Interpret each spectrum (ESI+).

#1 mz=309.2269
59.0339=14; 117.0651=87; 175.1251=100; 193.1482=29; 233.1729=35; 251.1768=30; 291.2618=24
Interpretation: The ion is C15H33O6+. A better scan would help confirm this. Some main peaks are unassigned, so the spectrum may be mixed. Retention time: 3.0 min.

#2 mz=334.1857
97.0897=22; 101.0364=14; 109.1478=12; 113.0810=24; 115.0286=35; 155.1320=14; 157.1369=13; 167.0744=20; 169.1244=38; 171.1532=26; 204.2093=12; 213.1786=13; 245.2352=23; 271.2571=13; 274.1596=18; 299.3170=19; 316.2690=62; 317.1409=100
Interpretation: Best ion formula, uncertain: C15H28NO7+. A better scan would help confirm this. Some main peaks are unassigned, so the spectrum may be mixed. Retention time: 3.1 min.

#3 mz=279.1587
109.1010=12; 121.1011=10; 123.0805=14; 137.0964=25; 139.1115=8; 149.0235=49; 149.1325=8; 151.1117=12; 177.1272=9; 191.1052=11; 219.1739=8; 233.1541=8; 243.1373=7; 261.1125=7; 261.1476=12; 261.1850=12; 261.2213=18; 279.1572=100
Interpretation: Ion C16H23O4+, likely [M+H]+ of C16H22O4; structure open. A better scan would help confirm this. Estimated probability 0.78. Retention time: 3.1 min.
Possible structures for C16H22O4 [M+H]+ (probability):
- Dibutyl phthalate, CCCCOC(=O)c1ccccc1C(=O)OCCCC, p=12%
- none of these, p=88%
Assigned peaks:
- 279.1572 C16H23O4+ precursor
- 233.1541 C15H21O2+ loss of CH2O2
- 177.1272 C12H17O+ loss of C4H6O3
- 151.1117 C10H15O+ loss of C6H8O3
- 149.1325 C11H17+ loss of C5H6O4
- 149.0235 C8H5O3+ loss of C8H18O
- 139.1115 C9H15O+ loss of C7H8O3
- 137.0964 C9H13O+ loss of C7H10O3
- 123.0805 C8H11O+ loss of C8H12O3
- 121.1011 C9H13+ loss of C7H10O4
- 109.1010 C8H13+ loss of C8H10O4

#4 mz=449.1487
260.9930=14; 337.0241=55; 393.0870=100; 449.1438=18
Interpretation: Tentative formulas, best first: C20H25N4O6S+ 0.71. If right, neutral C20H24N4O6S, [M+H]+. Assuming C20H25N4O6S+: main product ions: 393.0870 C16H17N4O6S+, 337.0241 C12H9N4O6S+, 260.9930 C6H5N4O6S+. Losses from the precursor: C4H8 to 393.0870. Retention time: 3.1 min.

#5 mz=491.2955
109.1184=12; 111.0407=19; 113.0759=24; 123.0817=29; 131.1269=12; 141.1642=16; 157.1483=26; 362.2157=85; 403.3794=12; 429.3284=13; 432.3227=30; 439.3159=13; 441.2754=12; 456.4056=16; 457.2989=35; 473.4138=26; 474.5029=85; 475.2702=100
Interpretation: By mass alone: 141.1642 C10H21+. Retention time: 3.1 min.

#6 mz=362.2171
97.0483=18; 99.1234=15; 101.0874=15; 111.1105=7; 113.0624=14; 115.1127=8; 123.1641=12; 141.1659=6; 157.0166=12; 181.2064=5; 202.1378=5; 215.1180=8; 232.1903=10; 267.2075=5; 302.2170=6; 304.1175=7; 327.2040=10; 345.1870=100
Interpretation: The ion is C17H32NO7+. A better scan would help confirm this. Retention time: 3.2 min.

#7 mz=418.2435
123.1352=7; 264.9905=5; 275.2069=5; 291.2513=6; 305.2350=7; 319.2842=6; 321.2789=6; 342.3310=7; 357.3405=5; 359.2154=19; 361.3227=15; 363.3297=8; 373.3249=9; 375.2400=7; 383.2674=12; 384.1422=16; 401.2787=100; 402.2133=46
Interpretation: Best ion formula, uncertain: C20H36NO8+. A better scan would help confirm this. Some main peaks are unassigned, so the spectrum may be mixed. Retention time: 3.5 min.

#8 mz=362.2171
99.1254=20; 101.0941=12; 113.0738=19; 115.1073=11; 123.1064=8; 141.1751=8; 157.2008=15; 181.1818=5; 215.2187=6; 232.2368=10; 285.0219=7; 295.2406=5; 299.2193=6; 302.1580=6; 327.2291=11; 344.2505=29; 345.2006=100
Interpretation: The ion is C17H32NO7+. A better scan would help confirm this. Some main peaks are unassigned, so the spectrum may be mixed. Retention time: 3.5 min.

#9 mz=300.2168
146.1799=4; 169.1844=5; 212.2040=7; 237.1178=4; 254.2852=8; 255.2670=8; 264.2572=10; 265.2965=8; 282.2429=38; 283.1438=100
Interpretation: The ion is C16H30NO4+. A better scan would help confirm this. Some main peaks are unassigned, so the spectrum may be mixed. Retention time: 3.6 min.

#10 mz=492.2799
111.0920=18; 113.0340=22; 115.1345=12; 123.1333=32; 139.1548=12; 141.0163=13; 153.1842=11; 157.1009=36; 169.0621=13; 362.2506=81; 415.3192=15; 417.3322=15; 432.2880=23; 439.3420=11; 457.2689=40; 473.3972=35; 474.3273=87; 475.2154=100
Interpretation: The ion is C23H42NO10+. A better scan would help confirm this. Some main peaks are unassigned, so the spectrum may be mixed. Retention time: 3.6 min.

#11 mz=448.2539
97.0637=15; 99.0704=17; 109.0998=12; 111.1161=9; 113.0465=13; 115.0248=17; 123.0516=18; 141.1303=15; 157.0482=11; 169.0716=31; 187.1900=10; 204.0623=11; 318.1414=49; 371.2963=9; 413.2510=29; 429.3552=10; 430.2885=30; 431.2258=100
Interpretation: No annotation. Retention time: 3.7 min.

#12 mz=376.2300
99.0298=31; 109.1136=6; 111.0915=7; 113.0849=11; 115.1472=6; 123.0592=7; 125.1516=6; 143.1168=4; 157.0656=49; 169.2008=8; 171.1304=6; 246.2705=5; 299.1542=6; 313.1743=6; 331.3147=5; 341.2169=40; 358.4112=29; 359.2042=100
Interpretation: Losses from the precursor: NH3 to 359.2042. By mass alone: 111.0915 C6H11N2+. Retention time: 3.7 min.

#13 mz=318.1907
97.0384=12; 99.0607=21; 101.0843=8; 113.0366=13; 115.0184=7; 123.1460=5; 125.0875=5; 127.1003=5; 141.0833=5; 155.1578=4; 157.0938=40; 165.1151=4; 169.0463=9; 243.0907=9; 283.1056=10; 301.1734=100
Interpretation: The ion is C15H28NO6+. A better scan would help confirm this. Some main peaks are unassigned, so the spectrum may be mixed. Retention time: 3.8 min.

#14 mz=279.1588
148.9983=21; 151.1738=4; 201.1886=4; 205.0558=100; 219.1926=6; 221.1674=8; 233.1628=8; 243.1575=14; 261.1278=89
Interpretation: The ion is C16H23O4+. A better scan would help confirm this. Some main peaks are unassigned, so the spectrum may be mixed. Retention time: 3.8 min.

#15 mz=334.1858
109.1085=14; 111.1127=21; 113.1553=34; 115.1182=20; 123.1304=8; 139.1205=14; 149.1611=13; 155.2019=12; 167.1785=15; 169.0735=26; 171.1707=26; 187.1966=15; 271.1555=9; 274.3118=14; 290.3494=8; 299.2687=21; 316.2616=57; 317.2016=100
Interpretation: The ion is C15H28NO7+. A better scan would help confirm this. Some main peaks are unassigned, so the spectrum may be mixed. Retention time: 4.0 min.

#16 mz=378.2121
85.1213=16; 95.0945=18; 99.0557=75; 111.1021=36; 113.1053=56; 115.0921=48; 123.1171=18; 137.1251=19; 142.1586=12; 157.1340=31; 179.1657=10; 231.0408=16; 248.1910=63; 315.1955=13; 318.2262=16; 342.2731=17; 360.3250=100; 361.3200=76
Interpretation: By mass alone: 157.1340 C8H17N2O+, 123.1171 C9H15+, 99.0557 C4H7N2O+. Retention time: 4.1 min.

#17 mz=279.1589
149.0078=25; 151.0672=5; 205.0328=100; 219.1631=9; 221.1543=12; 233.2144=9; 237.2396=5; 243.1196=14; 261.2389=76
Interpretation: The ion is C16H23O4+. A better scan would help confirm this. Some main peaks are unassigned, so the spectrum may be mixed. Retention time: 4.2 min.

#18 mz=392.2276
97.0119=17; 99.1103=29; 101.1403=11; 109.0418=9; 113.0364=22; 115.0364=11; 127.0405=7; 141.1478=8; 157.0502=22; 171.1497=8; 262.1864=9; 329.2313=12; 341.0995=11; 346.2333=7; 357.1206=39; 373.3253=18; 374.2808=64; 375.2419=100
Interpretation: Best ion formula, uncertain: C18H34NO8+. A better scan would help confirm this. Some main peaks are unassigned, so the spectrum may be mixed. Retention time: 4.2 min.

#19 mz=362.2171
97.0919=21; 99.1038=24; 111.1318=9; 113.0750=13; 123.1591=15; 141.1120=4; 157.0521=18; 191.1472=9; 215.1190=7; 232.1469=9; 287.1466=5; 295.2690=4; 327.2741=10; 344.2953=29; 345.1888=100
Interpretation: The ion is C17H32NO7+. A better scan would help confirm this. Retention time: 4.4 min.

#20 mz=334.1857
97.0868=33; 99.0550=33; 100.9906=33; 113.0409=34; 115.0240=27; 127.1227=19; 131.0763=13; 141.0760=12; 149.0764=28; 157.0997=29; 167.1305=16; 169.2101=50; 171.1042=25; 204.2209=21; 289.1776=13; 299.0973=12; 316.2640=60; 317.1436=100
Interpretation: By mass alone: 127.1227 C7H15N2+, 99.0550 C4H7N2O+. Retention time: 4.4 min.

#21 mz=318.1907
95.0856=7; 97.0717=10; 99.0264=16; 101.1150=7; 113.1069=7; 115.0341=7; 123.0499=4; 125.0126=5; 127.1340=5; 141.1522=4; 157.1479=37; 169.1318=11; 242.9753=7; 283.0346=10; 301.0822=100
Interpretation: The ion is C15H28NO6+. A better scan would help confirm this. Some main peaks are unassigned, so the spectrum may be mixed. Retention time: 4.4 min.

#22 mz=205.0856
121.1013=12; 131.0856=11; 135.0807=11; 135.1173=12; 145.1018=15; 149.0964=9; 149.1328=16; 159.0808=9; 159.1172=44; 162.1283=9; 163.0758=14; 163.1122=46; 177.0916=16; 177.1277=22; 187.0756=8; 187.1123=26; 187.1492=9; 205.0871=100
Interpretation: Best ion formula, uncertain: C12H13O3+. This spectrum alone may not be enough to confirm it. Retention time: 4.4 min.

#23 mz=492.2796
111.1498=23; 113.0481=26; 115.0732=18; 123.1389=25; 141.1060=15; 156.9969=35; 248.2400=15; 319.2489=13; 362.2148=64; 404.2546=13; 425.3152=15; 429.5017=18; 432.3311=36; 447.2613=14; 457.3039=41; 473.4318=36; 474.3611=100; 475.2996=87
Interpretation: The ion is C23H42NO10+. A better scan would help confirm this. Some main peaks are unassigned, so the spectrum may be mixed. Retention time: 4.5 min.

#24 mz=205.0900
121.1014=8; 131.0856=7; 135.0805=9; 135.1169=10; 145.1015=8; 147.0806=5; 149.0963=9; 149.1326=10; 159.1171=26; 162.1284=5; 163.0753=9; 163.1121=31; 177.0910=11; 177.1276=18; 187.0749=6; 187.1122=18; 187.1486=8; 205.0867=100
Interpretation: Best ion formula, uncertain: C9H17O3S+. This spectrum alone may not be enough to confirm it. Retention time: 4.7 min.

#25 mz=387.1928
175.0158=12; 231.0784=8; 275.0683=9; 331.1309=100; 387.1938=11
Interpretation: Tentative formulas, best first: C19H32O6P+ 0.60; C24H28NaO3+ 0.10. Assuming C19H32O6P+: main product ions: 331.1309 C15H24O6P+, 275.0683 C11H16O6P+, 231.0784 C10H16O4P+, 175.0158 C6H8O4P+. Losses from the precursor: C4H8 to 331.1309. Retention time: 4.7 min.

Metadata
Source: Homo sapiens
Instrument: LTQ Orbitrap Velos
Preparation in this study: Lipids extracted from cell monolayers by chloroform/methanol (MPLEx); lipid phase analysed by LC-MS/MS on an LTQ Orbitrap Velos, positive mode.
Extract: chloroform/methanol lipid phase (MPLEx)
Time: 8 h
Material: hepatocarcinoma cell line cells
Treatment: mock infection (no virus)
Method: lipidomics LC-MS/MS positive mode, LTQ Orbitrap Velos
Data set: Hepatocarcinoma cell line Lipidome response to Ebola (GNPS)
MassIVE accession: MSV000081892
